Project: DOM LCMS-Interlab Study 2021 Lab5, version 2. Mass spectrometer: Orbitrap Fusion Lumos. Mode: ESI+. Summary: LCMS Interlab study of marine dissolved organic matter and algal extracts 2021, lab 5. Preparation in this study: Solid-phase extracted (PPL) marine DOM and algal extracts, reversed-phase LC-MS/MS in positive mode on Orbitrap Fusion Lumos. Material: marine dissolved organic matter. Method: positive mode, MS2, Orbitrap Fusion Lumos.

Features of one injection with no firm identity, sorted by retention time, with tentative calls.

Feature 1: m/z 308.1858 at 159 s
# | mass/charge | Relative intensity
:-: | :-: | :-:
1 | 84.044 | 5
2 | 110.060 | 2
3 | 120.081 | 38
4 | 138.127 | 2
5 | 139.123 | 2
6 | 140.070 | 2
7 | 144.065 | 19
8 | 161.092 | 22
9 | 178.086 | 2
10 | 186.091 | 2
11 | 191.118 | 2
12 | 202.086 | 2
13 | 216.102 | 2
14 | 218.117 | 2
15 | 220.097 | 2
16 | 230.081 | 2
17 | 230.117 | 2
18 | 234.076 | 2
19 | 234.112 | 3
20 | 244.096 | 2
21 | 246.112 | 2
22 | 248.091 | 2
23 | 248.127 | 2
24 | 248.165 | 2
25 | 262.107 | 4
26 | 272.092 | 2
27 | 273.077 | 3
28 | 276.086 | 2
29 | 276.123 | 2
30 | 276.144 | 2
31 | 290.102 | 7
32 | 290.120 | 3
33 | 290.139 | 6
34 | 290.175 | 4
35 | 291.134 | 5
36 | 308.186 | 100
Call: Best ion formula, uncertain: C17H26NO4+.
Peak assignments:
- 84.044 C4H6NO+
- 110.060 C6H8NO+
- 120.081 C8H10N+
- 138.127 C9H16N+
- 140.070 C7H10NO2+
- 144.065 C6H10NO3+
- 178.086 C10H12NO2+
- 218.117 C13H16NO2+ loss of C4H10O2
- 220.097 C12H14NO3+ loss of C5H12O
- 230.117 C14H16NO2+ loss of C3H10O2
- 234.112 C13H16NO3+ loss of C4H10O
- 246.112 C14H16NO3+ loss of C3H10O
- 248.127 C14H18NO3+ loss of C3H8O
- 290.175 C17H24NO3+ loss of H2O
- 308.186 precursor

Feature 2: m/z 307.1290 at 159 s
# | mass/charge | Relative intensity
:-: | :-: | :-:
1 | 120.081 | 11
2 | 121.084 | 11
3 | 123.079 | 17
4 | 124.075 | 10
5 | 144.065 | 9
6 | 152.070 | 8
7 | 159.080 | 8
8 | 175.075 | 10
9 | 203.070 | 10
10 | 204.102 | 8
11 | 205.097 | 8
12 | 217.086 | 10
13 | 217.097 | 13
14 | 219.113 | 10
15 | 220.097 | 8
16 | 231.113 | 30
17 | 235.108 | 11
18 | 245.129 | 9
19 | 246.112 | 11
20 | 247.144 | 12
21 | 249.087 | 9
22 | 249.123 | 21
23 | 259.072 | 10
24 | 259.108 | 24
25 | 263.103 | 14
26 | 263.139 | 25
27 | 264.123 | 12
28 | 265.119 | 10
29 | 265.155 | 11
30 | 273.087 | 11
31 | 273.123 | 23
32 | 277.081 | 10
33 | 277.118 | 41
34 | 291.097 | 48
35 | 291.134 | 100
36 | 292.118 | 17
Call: Composition C15H19N2O5+; not identified further. This scan alone may not settle the call.
Peak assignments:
- 120.081 C8H10N+
- 124.075 C7H10NO+
- 144.065 C6H10NO3+
- 152.070 C8H10NO2+
- 159.080 C11H11O+
- 175.075 C11H11O2+
- 203.070 C12H11O3+
- 204.102 C12H14NO2+
- 205.097 C11H13N2O2+
- 217.086 C13H13O3+ loss of C2H6N2O2
- 217.097 C12H13N2O2+ loss of C3H6O3
- 219.113 C12H15N2O2+ loss of C3H4O3
- 220.097 C12H14NO3+ loss of C3H5NO2
- 231.113 C13H15N2O2+ loss of C2H4O3
- 235.108 C12H15N2O3+ loss of C3H4O2
- 245.129 C14H17N2O2+ loss of CH2O3
- 246.112 C14H16NO3+ loss of CH3NO2
- 249.087 C12H13N2O4+ loss of C3H6O
- 249.123 C13H17N2O3+ loss of C2H2O2
- 259.072 C13H11N2O4+ loss of C2H8O
- 259.108 C14H15N2O3+ loss of CH4O2
- 263.103 C13H15N2O4+ loss of C2H4O
- 263.139 C14H19N2O3+ loss of CO2
- 264.123 C14H18NO4+ loss of HNCO
- 265.119 C13H17N2O4+ loss of C2H2O
- 273.087 C14H13N2O4+ loss of CH6O
- 277.081 C13H13N2O5+ loss of C2H6
- 277.118 C14H17N2O4+ loss of CH2O
- 291.097 C14H15N2O5+ loss of CH4

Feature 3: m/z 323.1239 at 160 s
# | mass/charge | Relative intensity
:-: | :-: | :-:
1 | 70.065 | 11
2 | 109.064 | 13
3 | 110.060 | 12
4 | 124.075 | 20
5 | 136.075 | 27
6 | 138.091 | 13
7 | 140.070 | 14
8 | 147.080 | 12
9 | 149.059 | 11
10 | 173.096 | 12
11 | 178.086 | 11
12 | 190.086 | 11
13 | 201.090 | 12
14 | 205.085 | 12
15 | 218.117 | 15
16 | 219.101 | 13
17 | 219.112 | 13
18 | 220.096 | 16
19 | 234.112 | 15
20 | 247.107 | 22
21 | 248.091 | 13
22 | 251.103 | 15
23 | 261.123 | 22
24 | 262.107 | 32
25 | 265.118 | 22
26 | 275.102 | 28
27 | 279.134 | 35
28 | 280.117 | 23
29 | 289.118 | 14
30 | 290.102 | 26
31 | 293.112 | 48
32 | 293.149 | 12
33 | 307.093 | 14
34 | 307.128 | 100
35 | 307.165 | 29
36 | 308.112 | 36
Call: Best ion formula, uncertain: C15H19N2O6+. This scan alone may not settle the call.
Peak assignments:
- 70.065 C4H8N+
- 109.064 C7H9O+
- 110.060 C6H8NO+
- 124.075 C7H10NO+
- 136.075 C8H10NO+
- 138.091 C8H12NO+
- 140.070 C7H10NO2+
- 147.080 C10H11O+
- 149.059 C9H9O2+
- 173.096 C12H13O+
- 178.086 C10H12NO2+
- 190.086 C11H12NO2+
- 201.090 C13H13O2+
- 205.085 C12H13O3+
- 218.117 C13H16NO2+
- 219.101 C13H15O3+
- 219.112 C12H15N2O2+
- 220.096 C12H14NO3+
- 234.112 C13H16NO3+ loss of C2H3NO3
- 247.107 C13H15N2O3+ loss of C2H4O3
- 248.091 C13H14NO4+ loss of C2H5NO2
- 251.103 C12H15N2O4+ loss of C3H4O2
- 261.123 C14H17N2O3+ loss of CH2O3
- 262.107 C14H16NO4+ loss of CH3NO2
- 265.118 C13H17N2O4+ loss of C2H2O2
- 275.102 C14H15N2O4+ loss of CH4O2
- 279.134 C14H19N2O4+ loss of CO2
- 280.117 C14H18NO5+ loss of HNCO
- 293.112 C14H17N2O5+ loss of CH2O

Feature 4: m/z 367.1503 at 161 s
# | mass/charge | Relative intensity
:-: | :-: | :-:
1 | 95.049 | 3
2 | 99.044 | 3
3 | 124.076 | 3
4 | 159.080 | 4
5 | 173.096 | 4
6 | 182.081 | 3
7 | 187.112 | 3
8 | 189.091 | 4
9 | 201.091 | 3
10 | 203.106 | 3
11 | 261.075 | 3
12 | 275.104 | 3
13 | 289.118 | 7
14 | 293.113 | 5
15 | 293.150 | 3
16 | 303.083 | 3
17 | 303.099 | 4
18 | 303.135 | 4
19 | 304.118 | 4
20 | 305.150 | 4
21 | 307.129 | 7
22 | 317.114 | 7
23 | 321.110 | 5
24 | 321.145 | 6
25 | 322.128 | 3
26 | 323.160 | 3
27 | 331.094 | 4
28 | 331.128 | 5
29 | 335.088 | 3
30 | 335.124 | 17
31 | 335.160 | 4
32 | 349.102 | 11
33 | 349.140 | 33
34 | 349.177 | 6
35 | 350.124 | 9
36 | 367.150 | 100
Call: Best ion formula, uncertain: C17H23N2O7+.
Peak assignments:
- 95.049 C6H7O+
- 99.044 C5H7O2+
- 124.076 C7H10NO+
- 159.080 C11H11O+
- 173.096 C12H13O+
- 182.081 C9H12NO3+
- 187.112 C13H15O+
- 189.091 C12H13O2+
- 201.091 C13H13O2+
- 203.106 C13H15O2+
- 261.075 C14H13O5+
- 289.118 C15H17N2O4+ loss of C2H6O3
- 293.113 C14H17N2O5+ loss of C3H6O2
- 293.150 C15H21N2O4+ loss of C2H2O3
- 304.118 C16H18NO5+ loss of CH5NO2
- 305.150 C16H21N2O4+ loss of CH2O3
- 307.129 C15H19N2O5+ loss of C2H4O2
- 317.114 C16H17N2O5+ loss of CH6O2
- 321.145 C16H21N2O5+ loss of CH2O2
- 322.128 C16H20NO6+ loss of CH3NO
- 323.160 C16H23N2O5+ loss of CO2
- 331.128 C17H19N2O5+ loss of 2 H2O
- 335.124 C16H19N2O6+ loss of CH4O
- 349.140 C17H21N2O6+ loss of H2O
- 367.150 precursor

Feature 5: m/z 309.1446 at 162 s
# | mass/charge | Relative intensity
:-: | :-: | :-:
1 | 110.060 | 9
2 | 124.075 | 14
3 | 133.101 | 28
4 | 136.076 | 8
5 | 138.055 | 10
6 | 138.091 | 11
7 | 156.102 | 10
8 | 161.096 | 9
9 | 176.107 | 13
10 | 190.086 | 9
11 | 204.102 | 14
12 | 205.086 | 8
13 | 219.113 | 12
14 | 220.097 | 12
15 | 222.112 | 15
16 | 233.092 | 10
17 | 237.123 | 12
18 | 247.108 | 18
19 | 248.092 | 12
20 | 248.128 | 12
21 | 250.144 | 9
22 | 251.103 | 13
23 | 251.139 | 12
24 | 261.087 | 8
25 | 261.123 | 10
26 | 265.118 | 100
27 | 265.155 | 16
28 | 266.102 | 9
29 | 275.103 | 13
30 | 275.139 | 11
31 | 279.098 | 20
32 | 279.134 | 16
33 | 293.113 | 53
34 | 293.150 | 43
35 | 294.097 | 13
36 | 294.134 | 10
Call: Best ion formula, uncertain: C15H21N2O5+. This scan alone may not settle the call.
Peak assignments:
- 110.060 C6H8NO+
- 124.075 C7H10NO+
- 133.101 C10H13+
- 136.076 C8H10NO+
- 138.055 C7H8NO2+
- 138.091 C8H12NO+
- 156.102 C8H14NO2+
- 161.096 C11H13O+
- 176.107 C11H14NO+
- 190.086 C11H12NO2+
- 204.102 C12H14NO2+
- 205.086 C12H13O3+
- 219.113 C12H15N2O2+ loss of C3H6O3
- 220.097 C12H14NO3+ loss of C3H7NO2
- 222.112 C12H16NO3+ loss of C3H5NO2
- 233.092 C12H13N2O3+ loss of C3H8O2
- 237.123 C12H17N2O3+ loss of C3H4O2
- 247.108 C13H15N2O3+ loss of C2H6O2
- 248.092 C13H14NO4+ loss of C2H7NO
- 248.128 C14H18NO3+ loss of CH3NO2
- 250.144 C14H20NO3+ loss of CHNO2
- 251.139 C13H19N2O3+ loss of C2H2O2
- 261.087 C13H13N2O4+ loss of C2H8O
- 261.123 C14H17N2O3+ loss of CH4O2
- 265.118 C13H17N2O4+ loss of C2H4O
- 265.155 C14H21N2O3+ loss of CO2
- 266.102 C13H16NO5+ loss of C2H5N
- 275.103 C14H15N2O4+ loss of CH6O
- 279.098 C13H15N2O5+ loss of C2H6
- 279.134 C14H19N2O4+ loss of CH2O
- 293.113 C14H17N2O5+ loss of CH4

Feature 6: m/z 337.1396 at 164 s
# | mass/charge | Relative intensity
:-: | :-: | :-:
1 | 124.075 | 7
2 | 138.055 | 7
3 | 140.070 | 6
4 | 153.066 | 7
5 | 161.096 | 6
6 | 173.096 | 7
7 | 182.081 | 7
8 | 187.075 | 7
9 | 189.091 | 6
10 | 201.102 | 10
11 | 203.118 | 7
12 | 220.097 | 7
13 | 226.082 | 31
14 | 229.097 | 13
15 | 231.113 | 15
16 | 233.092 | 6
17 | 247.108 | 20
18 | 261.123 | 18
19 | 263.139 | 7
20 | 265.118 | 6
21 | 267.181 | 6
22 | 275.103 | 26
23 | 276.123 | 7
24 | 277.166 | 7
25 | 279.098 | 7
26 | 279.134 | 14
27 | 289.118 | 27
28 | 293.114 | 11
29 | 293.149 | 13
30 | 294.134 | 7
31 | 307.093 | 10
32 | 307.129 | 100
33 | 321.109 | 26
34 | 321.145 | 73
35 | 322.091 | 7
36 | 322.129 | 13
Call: Composition C16H21N2O6+; not identified further. This scan alone may not settle the call.
Peak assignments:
- 124.075 C7H10NO+
- 138.055 C7H8NO2+
- 140.070 C7H10NO2+
- 153.066 C7H9N2O2+
- 161.096 C11H13O+
- 173.096 C12H13O+
- 182.081 C9H12NO3+
- 187.075 C12H11O2+
- 189.091 C12H13O2+
- 201.102 C12H13N2O+
- 203.118 C12H15N2O+
- 220.097 C12H14NO3+
- 229.097 C13H13N2O2+
- 231.113 C13H15N2O2+
- 233.092 C12H13N2O3+
- 247.108 C13H15N2O3+ loss of C3H6O3
- 261.123 C14H17N2O3+ loss of C2H4O3
- 263.139 C14H19N2O3+ loss of C2H2O3
- 265.118 C13H17N2O4+ loss of C3H4O2
- 275.103 C14H15N2O4+ loss of C2H6O2
- 276.123 C15H18NO4+ loss of CH3NO2
- 279.134 C14H19N2O4+ loss of C2H2O2
- 289.118 C15H17N2O4+ loss of CH4O2
- 293.149 C15H21N2O4+ loss of CO2
- 294.134 C15H20NO5+ loss of HNCO
- 307.093 C14H15N2O6+ loss of C2H6
- 307.129 C15H19N2O5+ loss of CH2O

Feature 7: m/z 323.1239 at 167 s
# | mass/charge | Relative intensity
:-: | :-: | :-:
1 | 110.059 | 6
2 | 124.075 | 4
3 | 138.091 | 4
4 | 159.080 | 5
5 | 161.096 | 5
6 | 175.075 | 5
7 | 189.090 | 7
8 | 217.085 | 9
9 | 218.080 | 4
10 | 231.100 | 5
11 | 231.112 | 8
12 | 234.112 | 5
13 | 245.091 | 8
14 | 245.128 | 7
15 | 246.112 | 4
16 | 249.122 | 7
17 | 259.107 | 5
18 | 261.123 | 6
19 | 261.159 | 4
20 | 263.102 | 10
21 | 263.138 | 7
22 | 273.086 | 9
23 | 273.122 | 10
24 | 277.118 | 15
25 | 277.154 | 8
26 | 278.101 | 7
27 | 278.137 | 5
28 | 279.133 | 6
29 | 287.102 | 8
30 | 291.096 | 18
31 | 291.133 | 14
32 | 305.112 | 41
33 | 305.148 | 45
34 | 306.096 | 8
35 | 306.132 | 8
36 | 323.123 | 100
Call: Best ion formula, uncertain: C15H19N2O6+.
Peak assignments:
- 110.059 C6H8NO+
- 124.075 C7H10NO+
- 138.091 C8H12NO+
- 159.080 C11H11O+
- 161.096 C11H13O+
- 175.075 C11H11O2+
- 189.090 C12H13O2+
- 217.085 C13H13O3+
- 218.080 C12H12NO3+
- 231.100 C14H15O3+ loss of CH4N2O3
- 231.112 C13H15N2O2+ loss of C2H4O4
- 234.112 C13H16NO3+ loss of C2H3NO3
- 245.091 C13H13N2O3+ loss of C2H6O3
- 245.128 C14H17N2O2+ loss of CH2O4
- 246.112 C14H16NO3+ loss of CH3NO3
- 249.122 C13H17N2O3+ loss of C2H2O3
- 259.107 C14H15N2O3+ loss of CH2O2 + H2O
- 261.123 C14H17N2O3+ loss of CH2O3
- 263.102 C13H15N2O4+ loss of C2H4O2
- 273.086 C14H13N2O4+ loss of CH6O2
- 277.118 C14H17N2O4+ loss of CH2O2
- 278.101 C14H16NO5+ loss of CH3NO
- 279.133 C14H19N2O4+ loss of CO2
- 287.102 C15H15N2O4+ loss of 2 H2O
- 291.096 C14H15N2O5+ loss of CH4O
- 305.112 C15H17N2O5+ loss of H2O
- 306.096 C15H16NO6+ loss of NH3
- 323.123 precursor

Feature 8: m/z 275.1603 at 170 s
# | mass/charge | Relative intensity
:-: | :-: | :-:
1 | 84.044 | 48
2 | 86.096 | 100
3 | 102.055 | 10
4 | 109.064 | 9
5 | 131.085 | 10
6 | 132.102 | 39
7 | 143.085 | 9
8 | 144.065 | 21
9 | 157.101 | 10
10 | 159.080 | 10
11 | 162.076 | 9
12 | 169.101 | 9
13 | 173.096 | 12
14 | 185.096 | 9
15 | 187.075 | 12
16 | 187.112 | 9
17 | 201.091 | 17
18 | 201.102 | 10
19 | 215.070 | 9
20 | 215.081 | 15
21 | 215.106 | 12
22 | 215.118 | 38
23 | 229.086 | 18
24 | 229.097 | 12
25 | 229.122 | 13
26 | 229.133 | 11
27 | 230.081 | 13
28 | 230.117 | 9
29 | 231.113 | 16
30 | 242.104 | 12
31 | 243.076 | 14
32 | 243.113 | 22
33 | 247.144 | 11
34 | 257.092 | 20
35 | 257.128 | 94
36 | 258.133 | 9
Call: Likely formula C12H22N2O5 ([M+H]+, ion C12H23N2O5+).

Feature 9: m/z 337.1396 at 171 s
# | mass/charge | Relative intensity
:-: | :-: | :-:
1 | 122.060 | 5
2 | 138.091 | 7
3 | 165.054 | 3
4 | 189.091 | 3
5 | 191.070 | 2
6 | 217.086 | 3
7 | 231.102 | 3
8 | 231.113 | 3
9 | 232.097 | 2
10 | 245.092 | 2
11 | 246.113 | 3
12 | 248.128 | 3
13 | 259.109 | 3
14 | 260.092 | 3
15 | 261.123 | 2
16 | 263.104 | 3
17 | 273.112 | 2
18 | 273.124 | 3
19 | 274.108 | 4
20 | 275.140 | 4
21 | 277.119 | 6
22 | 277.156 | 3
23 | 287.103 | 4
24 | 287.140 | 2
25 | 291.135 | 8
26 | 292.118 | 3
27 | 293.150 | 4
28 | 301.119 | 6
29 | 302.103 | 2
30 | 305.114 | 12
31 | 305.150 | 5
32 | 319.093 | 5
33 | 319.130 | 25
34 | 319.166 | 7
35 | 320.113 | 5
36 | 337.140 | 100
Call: Best ion formula, uncertain: C16H21N2O6+.

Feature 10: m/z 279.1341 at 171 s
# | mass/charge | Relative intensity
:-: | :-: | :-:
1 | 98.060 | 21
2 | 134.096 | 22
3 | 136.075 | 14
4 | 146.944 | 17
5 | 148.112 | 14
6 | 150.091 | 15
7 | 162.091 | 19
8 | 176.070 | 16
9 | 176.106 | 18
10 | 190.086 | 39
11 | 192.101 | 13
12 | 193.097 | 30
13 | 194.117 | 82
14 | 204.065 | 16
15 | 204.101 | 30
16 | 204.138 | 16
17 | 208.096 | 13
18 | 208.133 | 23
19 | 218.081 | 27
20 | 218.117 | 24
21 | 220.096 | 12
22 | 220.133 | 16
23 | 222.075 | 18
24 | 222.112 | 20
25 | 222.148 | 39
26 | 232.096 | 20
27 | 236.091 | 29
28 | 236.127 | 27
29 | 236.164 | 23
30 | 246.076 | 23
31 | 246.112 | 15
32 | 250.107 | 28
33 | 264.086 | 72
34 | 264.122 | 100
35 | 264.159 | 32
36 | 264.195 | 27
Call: Likely calcium adduct ion: CaC8H23N4O4+.

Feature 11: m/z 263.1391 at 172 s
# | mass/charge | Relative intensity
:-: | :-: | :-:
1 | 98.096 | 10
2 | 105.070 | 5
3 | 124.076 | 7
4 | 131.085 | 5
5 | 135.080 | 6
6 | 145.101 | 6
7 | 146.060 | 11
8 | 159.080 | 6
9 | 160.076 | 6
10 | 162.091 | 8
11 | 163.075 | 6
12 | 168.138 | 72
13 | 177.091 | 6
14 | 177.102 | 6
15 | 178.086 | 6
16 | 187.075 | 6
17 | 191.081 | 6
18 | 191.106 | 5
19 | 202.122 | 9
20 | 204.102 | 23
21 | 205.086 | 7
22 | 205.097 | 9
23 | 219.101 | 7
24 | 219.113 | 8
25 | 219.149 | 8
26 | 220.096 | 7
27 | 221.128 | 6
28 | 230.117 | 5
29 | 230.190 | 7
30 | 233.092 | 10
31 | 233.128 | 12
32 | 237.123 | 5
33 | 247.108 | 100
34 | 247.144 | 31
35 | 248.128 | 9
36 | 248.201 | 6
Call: Best ion formula, uncertain: C14H19N2O3+. Possibly formed in the source.
Peak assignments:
- 98.096 C6H12N+
- 105.070 C8H9+
- 124.076 C7H10NO+
- 131.085 C10H11+
- 135.080 C9H11O+
- 145.101 C11H13+
- 146.060 C9H8NO+
- 159.080 C11H11O+
- 160.076 C10H10NO+
- 162.091 C10H12NO+
- 163.075 C10H11O2+
- 177.091 C11H13O2+ loss of C3H6N2O
- 177.102 C10H13N2O+ loss of C4H6O2
- 178.086 C10H12NO2+ loss of C4H7NO
- 187.075 C12H11O2+ loss of C2H8N2O
- 191.081 C10H11N2O2+ loss of C4H8O
- 191.106 C12H15O2+ loss of C2H4N2O
- 202.122 C13H16NO+ loss of CH3NO2
- 204.102 C12H14NO2+ loss of C2H5NO
- 205.086 C12H13O3+ loss of C2H6N2
- 205.097 C11H13N2O2+ loss of C3H6O
- 219.101 C13H15O3+ loss of CH4N2
- 219.113 C12H15N2O2+ loss of C2H4O
- 219.149 C13H19N2O+ loss of CO2
- 220.096 C12H14NO3+ loss of C2H5N
- 221.128 C12H17N2O2+ loss of C2H2O
- 233.092 C12H13N2O3+ loss of C2H6
- 233.128 C13H17N2O2+ loss of CH2O
- 237.123 C12H17N2O3+ loss of C2H2
- 247.108 C13H15N2O3+ loss of CH4

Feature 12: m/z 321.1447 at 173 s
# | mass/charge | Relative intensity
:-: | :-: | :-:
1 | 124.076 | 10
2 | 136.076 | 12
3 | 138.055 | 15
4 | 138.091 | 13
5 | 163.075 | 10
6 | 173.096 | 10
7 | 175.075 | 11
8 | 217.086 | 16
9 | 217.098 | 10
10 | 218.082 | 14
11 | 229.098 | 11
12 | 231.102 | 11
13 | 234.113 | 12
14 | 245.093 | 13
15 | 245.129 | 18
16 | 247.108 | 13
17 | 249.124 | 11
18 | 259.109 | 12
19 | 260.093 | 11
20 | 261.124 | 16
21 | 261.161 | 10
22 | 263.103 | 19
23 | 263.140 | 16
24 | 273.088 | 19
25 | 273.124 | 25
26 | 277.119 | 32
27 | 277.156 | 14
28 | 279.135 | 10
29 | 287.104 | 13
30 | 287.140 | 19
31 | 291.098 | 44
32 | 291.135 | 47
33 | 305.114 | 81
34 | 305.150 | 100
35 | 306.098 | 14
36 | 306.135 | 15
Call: Composition C16H21N2O5+; not identified further. This scan alone may not settle the call.

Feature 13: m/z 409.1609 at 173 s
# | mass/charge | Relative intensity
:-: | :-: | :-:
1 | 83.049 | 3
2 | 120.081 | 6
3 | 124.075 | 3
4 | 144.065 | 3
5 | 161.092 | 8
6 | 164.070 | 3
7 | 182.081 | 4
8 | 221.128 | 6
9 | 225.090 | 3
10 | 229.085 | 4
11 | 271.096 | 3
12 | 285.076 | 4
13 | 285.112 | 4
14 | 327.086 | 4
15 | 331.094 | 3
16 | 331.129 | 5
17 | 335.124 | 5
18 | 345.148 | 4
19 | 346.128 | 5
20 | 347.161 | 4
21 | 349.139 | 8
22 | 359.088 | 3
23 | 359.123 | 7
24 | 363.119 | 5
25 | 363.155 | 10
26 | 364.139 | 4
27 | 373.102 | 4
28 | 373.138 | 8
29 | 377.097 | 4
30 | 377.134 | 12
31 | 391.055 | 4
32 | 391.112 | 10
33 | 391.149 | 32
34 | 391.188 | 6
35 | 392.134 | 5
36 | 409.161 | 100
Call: Likely formula C19H24N2O8 ([M+H]+, ion C19H25N2O8+). This scan alone may not settle the call.
Peak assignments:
- 83.049 C5H7O+
- 120.081 C8H10N+
- 124.075 C7H10NO+
- 144.065 C6H10NO3+
- 161.092 C6H13N2O3+
- 164.070 C9H10NO2+
- 182.081 C9H12NO3+
- 221.128 C12H17N2O2+
- 225.090 C15H13O2+
- 229.085 C14H13O3+
- 271.096 C16H15O4+
- 285.076 C16H13O5+
- 285.112 C17H17O4+
- 327.086 C18H15O6+ loss of CH10N2O2
- 331.129 C17H19N2O5+ loss of C2H6O3
- 335.124 C16H19N2O6+ loss of C3H6O2
- 346.128 C18H20NO6+ loss of CH5NO2
- 349.139 C17H21N2O6+ loss of C2H4O2
- 359.123 C18H19N2O6+ loss of CH6O2
- 363.119 C17H19N2O7+ loss of C2H6O
- 363.155 C18H23N2O6+ loss of CH2O2
- 364.139 C18H22NO7+ loss of CH3NO
- 373.138 C19H21N2O6+ loss of 2 H2O
- 377.134 C18H21N2O7+ loss of CH4O
- 391.149 C19H23N2O7+ loss of H2O
- 392.134 C19H22NO8+ loss of NH3
- 409.161 precursor

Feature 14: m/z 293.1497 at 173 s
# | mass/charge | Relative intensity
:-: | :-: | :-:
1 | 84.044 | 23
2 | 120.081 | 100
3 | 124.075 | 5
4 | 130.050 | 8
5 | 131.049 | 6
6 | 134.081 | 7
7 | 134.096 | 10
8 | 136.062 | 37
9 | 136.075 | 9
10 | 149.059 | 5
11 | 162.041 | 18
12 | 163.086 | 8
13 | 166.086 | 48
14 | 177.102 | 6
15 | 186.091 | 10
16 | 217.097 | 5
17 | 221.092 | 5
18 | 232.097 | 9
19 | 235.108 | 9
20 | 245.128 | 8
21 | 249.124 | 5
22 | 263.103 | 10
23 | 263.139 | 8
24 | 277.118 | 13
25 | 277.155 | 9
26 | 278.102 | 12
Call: Best ion formula, uncertain: C15H21N2O4+.
Peak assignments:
- 84.044 C4H6NO+
- 120.081 C8H10N+
- 124.075 C7H10NO+
- 130.050 C5H8NO3+
- 131.049 C9H7O+
- 134.081 C5H12NO3+
- 134.096 C9H12N+
- 136.075 C8H10NO+
- 149.059 C9H9O2+
- 163.086 C9H11N2O+
- 166.086 C9H12NO2+
- 177.102 C10H13N2O+
- 186.091 C12H12NO+
- 217.097 C12H13N2O2+ loss of C3H8O2
- 221.092 C11H13N2O3+ loss of C4H8O
- 232.097 C13H14NO3+ loss of C2H7NO
- 235.108 C12H15N2O3+ loss of C3H6O
- 245.128 C14H17N2O2+ loss of CH4O2
- 263.103 C13H15N2O4+ loss of C2H6
- 263.139 C14H19N2O3+ loss of CH2O
- 277.118 C14H17N2O4+ loss of CH4

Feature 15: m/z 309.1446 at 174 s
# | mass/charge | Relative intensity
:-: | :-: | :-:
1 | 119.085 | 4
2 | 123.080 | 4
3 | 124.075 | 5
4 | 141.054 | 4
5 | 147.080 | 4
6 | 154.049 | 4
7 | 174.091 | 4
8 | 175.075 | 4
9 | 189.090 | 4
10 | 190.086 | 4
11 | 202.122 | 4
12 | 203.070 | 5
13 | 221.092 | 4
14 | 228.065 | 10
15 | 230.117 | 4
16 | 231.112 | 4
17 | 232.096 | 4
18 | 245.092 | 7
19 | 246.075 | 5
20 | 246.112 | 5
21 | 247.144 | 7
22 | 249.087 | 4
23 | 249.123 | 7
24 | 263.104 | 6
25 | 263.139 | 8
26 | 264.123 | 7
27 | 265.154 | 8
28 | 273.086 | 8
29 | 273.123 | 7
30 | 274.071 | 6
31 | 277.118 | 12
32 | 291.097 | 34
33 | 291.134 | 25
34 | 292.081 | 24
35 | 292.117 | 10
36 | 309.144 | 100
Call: Best ion formula, uncertain: C15H21N2O5+.
Peak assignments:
- 119.085 C9H11+
- 123.080 C8H11O+
- 124.075 C7H10NO+
- 141.054 C7H9O3+
- 147.080 C10H11O+
- 154.049 C7H8NO3+
- 174.091 C11H12NO+
- 175.075 C11H11O2+
- 189.090 C12H13O2+
- 190.086 C11H12NO2+
- 202.122 C13H16NO+
- 203.070 C12H11O3+
- 221.092 C11H13N2O3+ loss of C4H8O2
- 228.065 C13H10NO3+ loss of C2H11NO2
- 230.117 C14H16NO2+ loss of CH5NO3
- 231.112 C13H15N2O2+ loss of C2H6O3
- 232.096 C13H14NO3+ loss of C2H7NO2
- 245.092 C13H13N2O3+ loss of C2H8O2
- 246.075 C13H12NO4+ loss of C2H9NO
- 246.112 C14H16NO3+ loss of CH5NO2
- 247.144 C14H19N2O2+ loss of CH2O3
- 249.087 C12H13N2O4+ loss of C3H8O
- 249.123 C13H17N2O3+ loss of C2H4O2
- 263.139 C14H19N2O3+ loss of CH2O2
- 264.123 C14H18NO4+ loss of CH3NO
- 265.154 C14H21N2O3+ loss of CO2
- 273.123 C15H17N2O3+ loss of 2 H2O
- 277.118 C14H17N2O4+ loss of CH4O
- 291.134 C15H19N2O4+ loss of H2O
- 292.117 C15H18NO5+ loss of NH3
- 309.144 precursor

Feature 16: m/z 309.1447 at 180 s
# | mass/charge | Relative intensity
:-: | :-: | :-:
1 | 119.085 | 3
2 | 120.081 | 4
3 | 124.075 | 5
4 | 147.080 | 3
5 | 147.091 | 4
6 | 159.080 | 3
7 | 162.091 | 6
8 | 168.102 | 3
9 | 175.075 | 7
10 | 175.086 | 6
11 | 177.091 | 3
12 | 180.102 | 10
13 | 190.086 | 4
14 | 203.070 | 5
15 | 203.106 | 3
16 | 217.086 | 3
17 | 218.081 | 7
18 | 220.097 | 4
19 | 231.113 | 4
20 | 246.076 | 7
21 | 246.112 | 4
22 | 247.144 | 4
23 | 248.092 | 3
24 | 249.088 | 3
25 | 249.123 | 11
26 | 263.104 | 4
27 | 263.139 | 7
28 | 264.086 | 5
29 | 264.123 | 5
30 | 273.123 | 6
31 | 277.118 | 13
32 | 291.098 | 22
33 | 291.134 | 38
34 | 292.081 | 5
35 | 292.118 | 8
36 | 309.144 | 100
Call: Best ion formula, uncertain: C15H21N2O5+.
Peak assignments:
- 119.085 C9H11+
- 120.081 C8H10N+
- 124.075 C7H10NO+
- 147.080 C10H11O+
- 147.091 C9H11N2+
- 159.080 C11H11O+
- 162.091 C10H12NO+
- 168.102 C9H14NO2+
- 175.075 C11H11O2+
- 175.086 C10H11N2O+
- 177.091 C11H13O2+
- 180.102 C10H14NO2+
- 190.086 C11H12NO2+
- 203.070 C12H11O3+
- 203.106 C13H15O2+
- 217.086 C13H13O3+ loss of C2H8N2O2
- 218.081 C12H12NO3+ loss of C3H9NO2
- 220.097 C12H14NO3+ loss of C3H7NO2
- 231.113 C13H15N2O2+ loss of C2H6O3
- 246.076 C13H12NO4+ loss of C2H9NO
- 246.112 C14H16NO3+ loss of CH5NO2
- 247.144 C14H19N2O2+ loss of CH2O3
- 248.092 C13H14NO4+ loss of C2H7NO
- 249.123 C13H17N2O3+ loss of C2H4O2
- 263.139 C14H19N2O3+ loss of CH2O2
- 264.086 C13H14NO5+ loss of C2H7N
- 264.123 C14H18NO4+ loss of CH3NO
- 273.123 C15H17N2O3+ loss of 2 H2O
- 277.118 C14H17N2O4+ loss of CH4O
- 291.134 C15H19N2O4+ loss of H2O
- 292.118 C15H18NO5+ loss of NH3
- 309.144 precursor
